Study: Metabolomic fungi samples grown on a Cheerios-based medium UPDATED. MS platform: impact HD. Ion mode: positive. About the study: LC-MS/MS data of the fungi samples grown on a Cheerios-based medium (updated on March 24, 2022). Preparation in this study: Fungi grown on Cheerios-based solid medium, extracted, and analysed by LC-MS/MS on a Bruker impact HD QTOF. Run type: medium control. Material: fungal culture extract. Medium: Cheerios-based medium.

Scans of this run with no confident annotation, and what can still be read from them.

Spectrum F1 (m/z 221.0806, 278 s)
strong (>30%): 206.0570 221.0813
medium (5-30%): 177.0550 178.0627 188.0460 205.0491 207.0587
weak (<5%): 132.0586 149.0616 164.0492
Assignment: [M+H]+ of C12H12O4; probably Eugenitin, COc1cc2oc(C)cc(=O)c2c(O)c1C or a near isomer. Estimated probability 0.78.
Structure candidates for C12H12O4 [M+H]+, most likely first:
Eugenitin, COc1cc2oc(C)cc(=O)c2c(O)c1C, p=0.36
2,6-dimethyl-5-methoxyl-7-hydroxylchromone, COc1c(C)c(O)cc2oc(C)cc(=O)c12, p=0.06
Isoeugenitin, COc1cc(O)c2c(=O)cc(C)oc2c1C, p=0.04
not listed, p=0.54
Peaks:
221.0813: precursor
206.0570: C11H10O4+•
205.0491: C11H9O4+ (loss of CH4)
178.0627: C10H10O3+•
177.0550: C10H9O3+ (loss of C2H4O)

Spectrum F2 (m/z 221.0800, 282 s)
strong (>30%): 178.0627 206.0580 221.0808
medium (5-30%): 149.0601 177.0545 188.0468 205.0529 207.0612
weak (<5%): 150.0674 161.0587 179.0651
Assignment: Ion formula C12H13O4+; adduct and structure open.

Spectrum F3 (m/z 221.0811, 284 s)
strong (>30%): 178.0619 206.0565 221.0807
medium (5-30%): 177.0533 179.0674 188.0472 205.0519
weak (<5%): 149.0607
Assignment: [M+H]+ of C12H12O4; probably Eugenitin, COc1cc2oc(C)cc(=O)c2c(O)c1C or a near isomer. Estimated probability 0.77.
Structure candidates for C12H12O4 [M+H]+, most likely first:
Eugenitin, COc1cc2oc(C)cc(=O)c2c(O)c1C, p=0.36
2,6-dimethyl-5-methoxyl-7-hydroxylchromone, COc1c(C)c(O)cc2oc(C)cc(=O)c12, p=0.06
Isoeugenitin, COc1cc(O)c2c(=O)cc(C)oc2c1C, p=0.04
not listed, p=0.54
Peaks:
221.0807: precursor
206.0565: C11H10O4+•
178.0619: C10H10O3+•
177.0533: C10H9O3+ (loss of C2H4O)

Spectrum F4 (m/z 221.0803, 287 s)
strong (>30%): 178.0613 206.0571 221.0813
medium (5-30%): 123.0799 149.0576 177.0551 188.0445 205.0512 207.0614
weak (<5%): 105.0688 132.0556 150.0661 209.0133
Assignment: [M+H]+ of C12H12O4; probably Eugenitin, COc1cc2oc(C)cc(=O)c2c(O)c1C or a near isomer. Estimated probability 0.77.
Structure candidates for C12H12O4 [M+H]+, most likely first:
Eugenitin, COc1cc2oc(C)cc(=O)c2c(O)c1C, p=0.36
2,6-dimethyl-5-methoxyl-7-hydroxylchromone, COc1c(C)c(O)cc2oc(C)cc(=O)c12, p=0.06
Isoeugenitin, COc1cc(O)c2c(=O)cc(C)oc2c1C, p=0.04
not listed, p=0.54
Peaks:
221.0813: precursor
206.0571: C11H10O4+•
178.0613: C10H10O3+•
177.0551: C10H9O3+ (loss of C2H4O)
105.0688: C8H9+ (loss of C4H4O4)

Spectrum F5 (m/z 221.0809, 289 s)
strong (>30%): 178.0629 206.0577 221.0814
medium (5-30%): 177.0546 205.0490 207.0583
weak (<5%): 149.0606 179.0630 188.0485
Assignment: [M+H]+ of C12H12O4; probably Eugenitin, COc1cc2oc(C)cc(=O)c2c(O)c1C or a near isomer. Estimated probability 0.77.
Structure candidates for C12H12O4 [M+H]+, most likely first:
Eugenitin, COc1cc2oc(C)cc(=O)c2c(O)c1C, p=0.36
2,6-dimethyl-5-methoxyl-7-hydroxylchromone, COc1c(C)c(O)cc2oc(C)cc(=O)c12, p=0.06
Isoeugenitin, COc1cc(O)c2c(=O)cc(C)oc2c1C, p=0.04
not listed, p=0.54
Peaks:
221.0814: precursor
206.0577: C11H10O4+•
205.0490: C11H9O4+ (loss of CH4)
178.0629: C10H10O3+•
177.0546: C10H9O3+ (loss of C2H4O)

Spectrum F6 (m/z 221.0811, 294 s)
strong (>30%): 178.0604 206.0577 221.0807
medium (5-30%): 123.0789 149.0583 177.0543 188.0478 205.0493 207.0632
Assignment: C12H13O4+; most likely C12H12O4 as [M+H]+. No structure assigned. This scan alone may not settle the call. Estimated probability 0.88.
Peaks:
221.0807: precursor
206.0577: C11H10O4+•
205.0493: C11H9O4+ (loss of CH4)
177.0543: C10H9O3+ (loss of C2H4O)

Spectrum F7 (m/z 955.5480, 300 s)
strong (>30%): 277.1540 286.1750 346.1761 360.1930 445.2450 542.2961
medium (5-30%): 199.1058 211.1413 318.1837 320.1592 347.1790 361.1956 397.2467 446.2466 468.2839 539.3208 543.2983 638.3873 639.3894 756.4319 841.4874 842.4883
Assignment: No annotation.

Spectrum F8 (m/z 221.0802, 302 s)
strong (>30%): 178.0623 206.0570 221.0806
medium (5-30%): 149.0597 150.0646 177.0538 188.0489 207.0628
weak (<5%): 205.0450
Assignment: C12H13O4+; most likely C12H12O4 as [M+H]+. No structure assigned. This scan alone may not settle the call. Estimated probability 0.71.
Peaks:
221.0806: precursor
206.0570: C11H10O4+•
178.0623: C10H10O3+•
177.0538: C10H9O3+ (loss of C2H4O)
149.0597: C9H9O2+ (loss of C3H4O2)

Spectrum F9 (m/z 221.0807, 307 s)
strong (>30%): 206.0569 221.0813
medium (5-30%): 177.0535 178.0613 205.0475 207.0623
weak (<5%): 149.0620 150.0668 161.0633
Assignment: [M+H]+ of C12H12O4; probably Eugenitin, COc1cc2oc(C)cc(=O)c2c(O)c1C or a near isomer. Estimated probability 0.78.
Structure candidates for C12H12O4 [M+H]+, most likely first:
Eugenitin, COc1cc2oc(C)cc(=O)c2c(O)c1C, p=0.36
2,6-dimethyl-5-methoxyl-7-hydroxylchromone, COc1c(C)c(O)cc2oc(C)cc(=O)c12, p=0.06
Isoeugenitin, COc1cc(O)c2c(=O)cc(C)oc2c1C, p=0.04
not listed, p=0.54
Peaks:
221.0813: precursor
206.0569: C11H10O4+•
178.0613: C10H10O3+•
177.0535: C10H9O3+ (loss of C2H4O)

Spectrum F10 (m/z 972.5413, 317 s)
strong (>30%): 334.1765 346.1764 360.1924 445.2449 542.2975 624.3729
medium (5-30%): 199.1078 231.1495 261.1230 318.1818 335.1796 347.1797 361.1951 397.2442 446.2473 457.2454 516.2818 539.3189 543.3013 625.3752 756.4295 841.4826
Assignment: No confident match or formula.

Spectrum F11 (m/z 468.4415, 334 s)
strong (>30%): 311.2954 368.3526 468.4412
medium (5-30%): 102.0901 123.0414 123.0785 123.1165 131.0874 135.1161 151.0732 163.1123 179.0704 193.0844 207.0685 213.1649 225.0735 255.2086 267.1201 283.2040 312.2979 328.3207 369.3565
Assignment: Ion formula C29H58NO3+; adduct and structure open.

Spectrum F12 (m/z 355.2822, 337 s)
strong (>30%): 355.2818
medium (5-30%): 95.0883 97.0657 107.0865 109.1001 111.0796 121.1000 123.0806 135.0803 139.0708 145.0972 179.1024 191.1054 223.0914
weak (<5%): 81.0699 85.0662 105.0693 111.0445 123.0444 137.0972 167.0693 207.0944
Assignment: Small ions: 145.0972 C6H13N2O2+, 135.0803 C9H11O+, 111.0445 C6H7O2+, 105.0693 C8H9+, 81.0699 C6H9+.

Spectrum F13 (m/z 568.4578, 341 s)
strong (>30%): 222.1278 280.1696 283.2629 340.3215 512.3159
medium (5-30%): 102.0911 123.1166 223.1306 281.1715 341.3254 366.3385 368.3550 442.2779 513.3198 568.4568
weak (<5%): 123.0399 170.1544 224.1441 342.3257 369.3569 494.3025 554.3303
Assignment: C33H62NO6+; most likely C33H61NO6 as [M+H]+. No structure assigned. This scan alone may not settle the call. Estimated probability 0.79.
Structure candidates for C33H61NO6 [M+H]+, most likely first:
CCCCCCCCCCCCCCCCCC(=O)OCCN1C(C)(C)CC(OC(=O)CCC(=O)O)CC1(C)C (in silico), p=0.15
not listed, p=0.85
Peaks:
568.4568: precursor
340.3215: C21H42NO2+
283.2629: C18H35O2+
280.1696: C19H22NO+
222.1278: C16H16N+
170.1544: C10H20NO+
123.1166: C9H15+
102.0911: C5H12NO+

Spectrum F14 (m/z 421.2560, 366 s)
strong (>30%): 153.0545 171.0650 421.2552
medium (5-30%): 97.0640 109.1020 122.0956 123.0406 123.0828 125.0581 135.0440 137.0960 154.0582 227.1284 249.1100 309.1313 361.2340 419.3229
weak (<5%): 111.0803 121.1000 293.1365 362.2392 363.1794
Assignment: Tentative composition C22H38NaO6+. Estimated probability 0.66.
Peaks:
421.2552: precursor
361.2340: C20H34NaO4+ (loss of C2H4O2)
309.1313: C14H22NaO6+ (loss of C8H16)
293.1365: C14H22NaO5+ (loss of C8H16O)
249.1100: C12H18NaO4+ (loss of C10H20O2)
171.0650: C8H11O4+
153.0545: C8H9O3+
137.0960: C9H13O+
135.0440: C8H7O2+
121.1000: C9H13+
111.0803: C7H11O+
97.0640: C6H9O+

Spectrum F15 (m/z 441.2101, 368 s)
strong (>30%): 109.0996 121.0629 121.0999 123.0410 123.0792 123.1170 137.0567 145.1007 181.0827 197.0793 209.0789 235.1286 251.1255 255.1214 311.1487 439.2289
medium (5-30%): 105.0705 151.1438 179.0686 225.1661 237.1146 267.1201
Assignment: C20H34NaO9+; most likely C20H34O9 as [M+Na]+. No structure assigned. This scan alone may not settle the call. Estimated probability 0.81.
Peaks:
311.1487: C16H23O6+ (loss of C4H11NaO3)
267.1201: C12H20NaO5+ (loss of C8H14O4)
255.1214: C13H19O5+ (loss of C7H15NaO4)
251.1255: C12H20NaO4+ (loss of C8H14O5)
145.1007: C11H13+
123.1170: C9H15+
121.0999: C9H13+
121.0629: C6H10NaO+
105.0705: C8H9+

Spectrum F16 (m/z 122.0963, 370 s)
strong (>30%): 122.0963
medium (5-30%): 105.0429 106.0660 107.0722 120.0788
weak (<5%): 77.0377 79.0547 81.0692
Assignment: C8H12N+; most likely C8H11N as [M+H]+. No structure assigned. Estimated probability 0.89.
Structure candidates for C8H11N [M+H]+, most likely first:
2,4,6-Trimethylpyridine, Cc1cc(C)nc(C)c1, p=0.21
3,5-Xylidine, Cc1cc(C)cc(N)c1, p=0.04
2,3-Xylidine, Cc1cccc(N)c1C, p=0.03
2,4-Dimethylaniline, Cc1ccc(N)c(C)c1, p=0.03
not listed, p=0.69
Peaks:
122.0963: precursor
107.0722: C7H9N+•
81.0692: C6H9+ (loss of C2H3N)
79.0547: C6H7+ (loss of C2H5N)
77.0377: C6H5+ (loss of C2H7N)

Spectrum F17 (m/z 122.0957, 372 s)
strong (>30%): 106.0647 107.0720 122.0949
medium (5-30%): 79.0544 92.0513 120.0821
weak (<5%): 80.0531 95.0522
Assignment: C8H12N+; most likely C8H11N as [M+H]+. No structure assigned. Estimated probability 0.88.
Structure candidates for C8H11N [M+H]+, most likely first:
2,4,6-Trimethylpyridine, Cc1cc(C)nc(C)c1, p=0.21
3,5-Xylidine, Cc1cc(C)cc(N)c1, p=0.04
2,3-Xylidine, Cc1cccc(N)c1C, p=0.03
2,4-Dimethylaniline, Cc1ccc(N)c(C)c1, p=0.03
not listed, p=0.69
Peaks:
122.0949: precursor
107.0720: C7H9N+•
106.0647: C7H8N+ (loss of CH4)
79.0544: C6H7+ (loss of C2H5N)

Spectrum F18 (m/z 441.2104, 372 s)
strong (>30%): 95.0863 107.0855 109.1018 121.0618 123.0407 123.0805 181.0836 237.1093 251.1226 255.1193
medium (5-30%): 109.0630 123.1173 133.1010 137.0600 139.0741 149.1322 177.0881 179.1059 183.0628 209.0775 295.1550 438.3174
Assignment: C20H34NaO9+; most likely C20H34O9 as [M+Na]+. No structure assigned. This scan alone may not settle the call. Estimated probability 0.79.
Peaks:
255.1193: C11H20NaO5+ (loss of C9H14O4)
237.1093: C11H18NaO4+
183.0628: C7H12NaO4+
179.1059: C11H15O2+
177.0881: C9H14NaO2+
149.1322: C11H17+
139.0741: C8H11O2+
133.1010: C10H13+
123.1173: C9H15+
121.0618: C6H10NaO+
109.1018: C8H13+
109.0630: C5H10NaO+
107.0855: C8H11+

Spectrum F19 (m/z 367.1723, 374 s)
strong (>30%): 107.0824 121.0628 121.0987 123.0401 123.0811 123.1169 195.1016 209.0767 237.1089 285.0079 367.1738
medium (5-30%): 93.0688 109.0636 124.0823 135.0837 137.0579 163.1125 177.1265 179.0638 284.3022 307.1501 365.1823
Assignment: Tentative composition C17H28NaO7+. This spectrum alone may not be enough to confirm it. Estimated probability 0.65.
Peaks:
367.1738: precursor
307.1501: C15H24NaO5+ (loss of C2H4O2)
237.1089: C11H18NaO4+ (loss of C6H10O3)
195.1016: C11H15O3+ (loss of C6H13NaO4)
177.1265: C12H17O+ (loss of C5H11NaO6)
123.1169: C9H15+
121.0628: C6H10NaO+
109.0636: C7H9O+
93.0688: C7H9+

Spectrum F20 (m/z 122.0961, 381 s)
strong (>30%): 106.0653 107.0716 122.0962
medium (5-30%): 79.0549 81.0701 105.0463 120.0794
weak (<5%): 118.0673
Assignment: C8H12N+; most likely C8H11N as [M+H]+. No structure assigned. Class: Pyridines and derivatives. This scan alone may not settle the call. Estimated probability 0.88.
Structure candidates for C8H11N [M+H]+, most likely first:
2,4,6-Trimethylpyridine, Cc1cc(C)nc(C)c1, p=0.31
2,3,6-trimethylpyridine, Cc1ccc(C)c(C)n1, p=0.03
not listed, p=0.66
Peaks:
122.0962: precursor
106.0653: C7H8N+ (loss of CH4)
81.0701: C6H9+ (loss of C2H3N)
79.0549: C6H7+ (loss of C2H5N)

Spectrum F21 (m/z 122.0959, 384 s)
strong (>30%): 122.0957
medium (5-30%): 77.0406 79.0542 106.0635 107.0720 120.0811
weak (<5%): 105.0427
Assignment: C8H12N+; most likely C8H11N as [M+H]+. No structure assigned.

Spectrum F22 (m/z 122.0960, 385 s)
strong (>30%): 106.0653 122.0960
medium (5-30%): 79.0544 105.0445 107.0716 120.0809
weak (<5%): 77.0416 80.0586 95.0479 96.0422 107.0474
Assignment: C8H12N+; most likely C8H11N as [M+H]+. No structure assigned. This scan alone may not settle the call. Estimated probability 0.88.
Structure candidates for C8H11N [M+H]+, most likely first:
2,4,6-Trimethylpyridine, Cc1cc(C)nc(C)c1, p=0.31
2,3,6-trimethylpyridine, Cc1ccc(C)c(C)n1, p=0.03
not listed, p=0.66
Peaks:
122.0960: precursor
106.0653: C7H8N+ (loss of CH4)
79.0544: C6H7+ (loss of C2H5N)
